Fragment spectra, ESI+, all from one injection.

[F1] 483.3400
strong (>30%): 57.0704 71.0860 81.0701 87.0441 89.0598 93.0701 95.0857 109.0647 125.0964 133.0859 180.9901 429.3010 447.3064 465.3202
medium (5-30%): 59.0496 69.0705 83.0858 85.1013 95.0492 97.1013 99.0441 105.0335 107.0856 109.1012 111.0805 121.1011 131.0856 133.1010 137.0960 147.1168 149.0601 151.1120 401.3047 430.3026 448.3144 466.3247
By mass alone: 151.1120 C10H15O+, 147.1168 C11H15+, 133.1010 C10H13+, 131.0856 C10H11+, 125.0964 C8H13O+, 121.1011 C9H13+, 111.0805 C7H11O+, 109.1012 C8H13+, 107.0856 C8H11+, 99.0441 C5H7O2+, 97.1013 C7H13+, 95.0857 C7H11+, 95.0492 C6H7O+, 93.0701 C7H9+, 89.0598 C4H9O2+, 87.0441 C4H7O2+, 85.1013 C6H13+, 83.0858 C6H11+, 81.0701 C6H9+, 71.0860 C5H11+, 69.0705 C5H9+, 59.0496 C3H7O+, 57.0704 C4H9+. Commonly read as 89.0598 (polyethylene glycol unit), though other structures fit. RT 4.1 min.

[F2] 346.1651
strong (>30%): 149.0598 [C9H9O2+ (loss of C10H15NO3)] 163.0754 [C10H11O2+ (loss of C9H13NO3)]
medium (5-30%): 105.0335 [C7H5O+] 119.0492 [C8H7O+] 150.0631 164.0788
Tentatively 2-(2-benzoyloxyethoxy)ethyl 4-methylbenzoate, Cc1ccc(C(=O)OCCOCCOC(=O)c2ccccc2)cc1 or a related isomer (C19H20O5, [M+NH4]+). Class: Benzene and substituted derivatives. Confidence 0.51. RT 4.1 min.
Chance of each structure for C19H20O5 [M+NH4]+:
2-(2-benzoyloxyethoxy)ethyl 4-methylbenzoate, Cc1ccc(C(=O)OCCOCCOC(=O)c2ccccc2)cc1: 0.39
Cc1cccc(C(=O)OCCOCCOC(=O)c2ccccc2)c1 (in silico): 0.04
other: 0.57

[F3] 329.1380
strong (>30%): 119.0492 [C8H7O+] 149.0598 [C9H9O2+ (loss of C10H12O3)] 163.0754 [C10H11O2+ (loss of C9H10O3)]
medium (5-30%): 105.0335 [C7H5O+] 150.0631 164.0788
weak (<5%): 120.0524
Tentatively 2-(2-benzoyloxyethoxy)ethyl 4-methylbenzoate, Cc1ccc(C(=O)OCCOCCOC(=O)c2ccccc2)cc1 (C19H20O5, [M+H]+). Class: Benzene and substituted derivatives. Confidence 0.62. RT 4.1 min.
Chance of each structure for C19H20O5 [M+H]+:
2-(2-benzoyloxyethoxy)ethyl 4-methylbenzoate, Cc1ccc(C(=O)OCCOCCOC(=O)c2ccccc2)cc1: 0.62
other: 0.38

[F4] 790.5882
strong (>30%): 59.0496 [C3H7O+] 117.0910 [C6H13O2+]
medium (5-30%): 57.0340 [C3H5O+] 115.0754 [C6H11O2+] 175.1329 [C9H19O3+]
weak (<5%): 233.1748 [C12H25O4+]
Likely CC(O)COC(C)COC(C)COC(C)COC(C)COC(C)COC(C)COC(C)COC(C)COC(C)COC(C)COC(C)COC(C)CO (C39H80O14, [M+NH4]+). Class: Organooxygen compounds. Confidence 0.77. RT 4.1 min.
Chance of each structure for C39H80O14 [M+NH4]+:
CC(O)COC(C)COC(C)COC(C)COC(C)COC(C)COC(C)COC(C)COC(C)COC(C)COC(C)COC(C)COC(C)CO: 0.77
other: 0.23

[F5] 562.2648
strong (>30%): 149.0598 [C9H9O2+]
medium (5-30%): 89.0599 [C4H9O2+] 105.0335 [C7H5O+] 125.0964 [C8H13O+] 133.0860 [C6H13O3+] 150.0635 193.0861 [C11H13O3+] 227.1278 [C12H19O4+] 307.1185 [C16H19O6+] 492.4052
weak (<5%): 57.0704 [C4H9+] 83.0857 [C6H11+] 87.0442 95.0854 97.1012 113.0597 [C6H9O2+] 245.1377 351.1429 447.3468
Best ion formula, uncertain: C29H40NO10+. Confidence 0.57. RT 4.1 min.

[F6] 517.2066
strong (>30%): 149.0598 [C9H9O2+]
medium (5-30%): 105.0336 [C7H5O+] 150.0631 193.0860 [C11H13O3+]
weak (<5%): 113.0597 [C6H9O2+]
Best ion formula, uncertain: C27H33O10+. Class: Benzene and substituted derivatives. Confidence 0.90. RT 4.1 min.

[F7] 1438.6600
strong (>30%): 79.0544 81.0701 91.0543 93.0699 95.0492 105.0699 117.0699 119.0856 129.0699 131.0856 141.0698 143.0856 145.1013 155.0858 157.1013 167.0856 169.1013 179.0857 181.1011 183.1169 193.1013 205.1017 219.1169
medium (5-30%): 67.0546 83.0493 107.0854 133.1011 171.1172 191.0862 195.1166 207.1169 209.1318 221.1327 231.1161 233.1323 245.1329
By mass alone: 171.1172 C13H15+, 169.1013 C13H13+, 157.1013 C12H13+, 155.0858 C12H11+, 145.1013 C11H13+, 143.0856 C11H11+, 141.0698 C11H9+, 133.1011 C10H13+, 131.0856 C10H11+, 129.0699 C10H9+, 119.0856 C9H11+, 117.0699 C9H9+, 107.0854 C8H11+, 105.0699 C8H9+, 95.0492 C6H7O+, 93.0699 C7H9+, 91.0543 C7H7+, 83.0493 C5H7O+, 81.0701 C6H9+, 79.0544 C6H7+, 67.0546 C5H7+. Commonly read as 91.0543 (benzyl or tropylium), though other structures fit. RT 4.1 min.

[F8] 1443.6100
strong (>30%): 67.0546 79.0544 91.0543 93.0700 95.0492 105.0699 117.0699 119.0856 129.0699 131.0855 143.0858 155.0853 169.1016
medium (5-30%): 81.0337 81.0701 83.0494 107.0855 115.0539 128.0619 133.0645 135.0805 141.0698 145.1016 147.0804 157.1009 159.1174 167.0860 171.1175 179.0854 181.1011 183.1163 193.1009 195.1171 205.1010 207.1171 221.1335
By mass alone: 171.1175 C13H15+, 169.1016 C13H13+, 159.1174 C12H15+, 157.1009 C12H13+, 155.0853 C12H11+, 145.1016 C11H13+, 143.0858 C11H11+, 141.0698 C11H9+, 135.0805 C9H11O+, 131.0855 C10H11+, 129.0699 C10H9+, 119.0856 C9H11+, 117.0699 C9H9+, 115.0539 C9H7+, 107.0855 C8H11+, 105.0699 C8H9+, 95.0492 C6H7O+, 93.0700 C7H9+, 91.0543 C7H7+, 83.0494 C5H7O+, 81.0701 C6H9+, 81.0337 C5H5O+, 79.0544 C6H7+, 67.0546 C5H7+. Commonly read as 91.0543 (benzyl or tropylium), though other structures fit. RT 4.1 min.

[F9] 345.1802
strong (>30%): 345.1804 [precursor]
medium (5-30%): 149.0598 [C9H9O2+ (loss of C6H22NaO3P)] 163.0755 [C10H11O2+ (loss of C5H20NaO3P)] 289.1172 [C11H23NaO5P+ (loss of C4H8)]
weak (<5%): 57.0705 67.0546 69.0703 81.0700 [C6H9+] 83.0857 [C6H11+] 89.0599 95.0854 [C7H11+] 97.1011 105.0336 [C7H5O+] 109.1012 [C8H13+] 119.0490 [C8H7O+] 121.1010 158.9819 215.0445 [C7H13NaO4P+ (loss of C8H18O)] 233.0551 [C7H15NaO5P+ (loss of C8H16)] 290.1205 309.2426
Tentatively butyl 3-dibutoxyphosphorylpropanoate, CCCCOC(=O)CCP(=O)(OCCCC)OCCCC (C15H31O5P, [M+Na]+). Class: Organic phosphonic acids and derivatives. Another ion of the same compound would help confirm this. Confidence 0.68. RT 4.1 min.

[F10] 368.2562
strong (>30%): 136.9999 [C3H6O4P+] 211.0731 [C7H16O5P+ (loss of C10H23N)]
medium (5-30%): 155.0105 [C3H8O5P+] 193.0625 [C7H14O4P+ (loss of C10H25NO)] 267.1354 [C11H24O5P+ (loss of C6H15N)] 323.1981 [C15H32O5P+ (loss of C2H7N)]
weak (<5%): 138.0032 249.1253 277.2160 324.2014
Best ion formula, uncertain: C17H39NO5P+. Confidence 0.51. RT 4.1 min.

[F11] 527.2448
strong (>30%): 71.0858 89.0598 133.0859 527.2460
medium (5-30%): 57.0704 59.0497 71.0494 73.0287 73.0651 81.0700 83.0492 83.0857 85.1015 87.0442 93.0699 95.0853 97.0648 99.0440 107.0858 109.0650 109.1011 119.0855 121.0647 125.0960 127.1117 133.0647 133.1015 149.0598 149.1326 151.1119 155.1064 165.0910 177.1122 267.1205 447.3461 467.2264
Ranked ion formulas (unconfirmed): C21H39N2O13+ 0.55. If C21H39N2O13+: peaks explained: 467.2264 C19H35N2O11+, 177.1122 C8H17O4+, 165.0910 C10H13O2+, 155.1064 C9H15O2+, 151.1119 C10H15O+, 149.1326 C11H17+, 149.0598 C9H9O2+, 133.1015 C10H13+, 133.0859 C6H13O3+, 133.0647 C9H9O+, 127.1117 C8H15O+, 125.0960 C8H13O+, 121.0647 C8H9O+, 119.0855 C9H11+, 109.1011 C8H13+, 109.0650 C7H9O+, 107.0858 C8H11+, 99.0440 C5H7O2+, 97.0648 C6H9O+, 95.0853 C7H11+, 93.0699 C7H9+, 89.0598 C4H9O2+, 87.0442 C4H7O2+, 85.1015 C6H13+, 83.0857 C6H11+, 83.0492 C5H7O+, 81.0700 C6H9+, 73.0651 C4H9O+, 73.0287 C3H5O2+, 71.0858 C5H11+, 71.0494 C4H7O+, 59.0497 C3H7O+, 57.0704 C4H9+. RT 4.1 min.

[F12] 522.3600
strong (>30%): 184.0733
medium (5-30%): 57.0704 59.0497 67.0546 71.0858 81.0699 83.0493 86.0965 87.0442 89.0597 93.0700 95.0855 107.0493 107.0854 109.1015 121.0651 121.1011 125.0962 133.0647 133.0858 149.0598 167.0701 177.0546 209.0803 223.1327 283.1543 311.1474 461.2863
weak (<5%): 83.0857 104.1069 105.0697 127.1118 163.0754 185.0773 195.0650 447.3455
By mass alone: 125.0962 C8H13O+, 121.1011 C9H13+, 121.0651 C8H9O+, 109.1015 C8H13+, 107.0854 C8H11+, 107.0493 C7H7O+, 95.0855 C7H11+, 93.0700 C7H9+, 89.0597 C4H9O2+, 87.0442 C4H7O2+, 86.0965 C5H12N+, 83.0493 C5H7O+, 81.0699 C6H9+, 71.0858 C5H11+, 67.0546 C5H7+, 59.0497 C3H7O+, 57.0704 C4H9+. Commonly read as 89.0597 (polyethylene glycol unit), though other structures fit. RT 4.1 min.

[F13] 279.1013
strong (>30%): 67.0546 [C5H7+] 81.0701 [C6H9+ (loss of C12H6O3)] 95.0856 109.1013 167.0857 [C13H11+ (loss of C5H4O3)] 195.0805 [C14H11O+ (loss of C4H4O2)] 223.0756 [C15H11O2+ (loss of C3H4O)] 251.0702 [C16H11O3+ (loss of C2H4)]
medium (5-30%): 69.0702 79.0544 [C6H7+] 82.0735 83.0857 93.0700 [C7H9+ (loss of C11H6O3)] 97.1013 107.0856 119.0856 121.1012 123.1169 131.0857 [C10H11+ (loss of C8H4O3)] 133.1011 135.0804 135.1168 137.1326 149.0233 [C8H5O3+ (loss of C10H10)] 149.0962 149.1324 151.1483 159.1169 173.1325 179.0850 [C14H11+ (loss of C4H4O3)] 219.2110 224.0789 233.0604 [C16H9O2+ (loss of C2H6O)] 243.2105 252.0735 261.2212
Best ion formula, uncertain: C18H15O3+. Confidence 0.76. RT 4.1 min.

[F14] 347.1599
strong (>30%): 291.0965 [C10H21NaO6P+ (loss of C4H8)] 347.1592 [precursor]
medium (5-30%): 60.0448 81.0700 [C6H9+] 95.0856 [C7H11+] 105.0335 [C7H5O+] 109.1011 [C8H13+] 149.0598 [C9H9O2+ (loss of C5H20NaO4P)] 155.0679 [C6H12NaO3+ (loss of C8H17O3P)] 163.0755 [C10H11O2+ (loss of C4H18NaO4P)] 235.0344 [C6H13NaO6P+ (loss of C8H16)] 292.1006 307.2243
weak (<5%): 57.0703 [C4H9+] 67.0547 [C5H7+] 69.0702 [C5H9+] 71.0858 [C5H11+] 83.0857 [C6H11+] 93.0699 [C7H9+] 97.1014 [C7H13+] 107.0855 [C8H11+] 119.0493 [C8H7O+] 121.1010 [C9H13+] 123.1168 [C9H15+] 135.1168 [C10H15+] 151.1480 [C11H19+ (loss of C3H10NaO6P)] 160.9610 [C2H3NaO5P+ (loss of C12H26O)] 265.2519 282.2785
C14H29NaO6P+; most likely C14H29O6P as [M+Na]+. No structure assigned. This scan alone may not settle the call. Confidence 0.88. RT 4.2 min.
Chance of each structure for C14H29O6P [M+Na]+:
CCCCOC(=O)COP(=O)(OCCCC)OCCCC (in silico): 0.14
other: 0.86

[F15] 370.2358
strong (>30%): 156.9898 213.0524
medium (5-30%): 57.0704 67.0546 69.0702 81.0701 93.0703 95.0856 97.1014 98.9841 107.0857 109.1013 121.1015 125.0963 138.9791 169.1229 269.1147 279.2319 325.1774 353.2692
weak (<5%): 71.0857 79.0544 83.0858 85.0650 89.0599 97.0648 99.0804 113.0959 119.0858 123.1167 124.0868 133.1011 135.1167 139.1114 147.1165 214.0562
Losses from the precursor: C2H7N to 325.1774. By mass alone: 169.1229 C10H17O2+, 125.0963 C8H13O+, 121.1015 C9H13+, 109.1013 C8H13+, 107.0857 C8H11+, 97.1014 C7H13+, 95.0856 C7H11+, 93.0703 C7H9+, 81.0701 C6H9+, 69.0702 C5H9+, 67.0546 C5H7+, 57.0704 C4H9+. RT 4.2 min.

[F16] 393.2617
strong (>30%): 393.2614 [precursor]
medium (5-30%): 149.0233 150.0268
weak (<5%): 57.0703 [C4H9+] 59.0497 [C3H7O+] 59.0609 69.0702 [C5H9+] 71.0858 [C5H11+] 79.0545 [C6H7+] 81.0700 [C6H9+] 83.0856 [C6H11+] 89.0597 95.0857 [C7H11+] 97.0646 [C6H9O+] 97.1012 [C7H13+] 99.0443 [C5H7O2+] 99.0802 [C6H11O+] 105.0700 [C8H9+] 107.0852 [C8H11+] 109.1008 [C8H13+] 119.0856 [C9H11+] 121.1013 [C9H13+] 123.0805 [C8H11O+] 123.1171 [C9H15+] 125.0962 [C8H13O+] 133.1015 [C10H13+] 147.1167 [C11H15+] 149.0594 [C9H9O2+] 151.1125 [C10H15O+] 163.0753 [C10H11O2+] 227.2007 [C14H27O2+ (loss of C7H11NaO3)] 311.1888 329.2003 353.2017 371.2109 376.2512
C21H38NaO5+; most likely C21H38O5 as [M+Na]+. No structure assigned. This scan alone may not settle the call. Confidence 0.75. RT 4.2 min.

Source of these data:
Organism or sample type: Homo sapiens
MS platform: Q Exactive
Study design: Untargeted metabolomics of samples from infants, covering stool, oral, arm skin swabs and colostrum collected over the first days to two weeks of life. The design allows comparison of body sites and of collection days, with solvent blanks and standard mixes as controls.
Sample metadata: extract: ethanol-water (9:1); method: C18 reverse phase, positive ESI, Q Exactive; time: day 9; material: oral cavity swab
Tags: SEED, untargeted metabolomics, fecal
MassIVE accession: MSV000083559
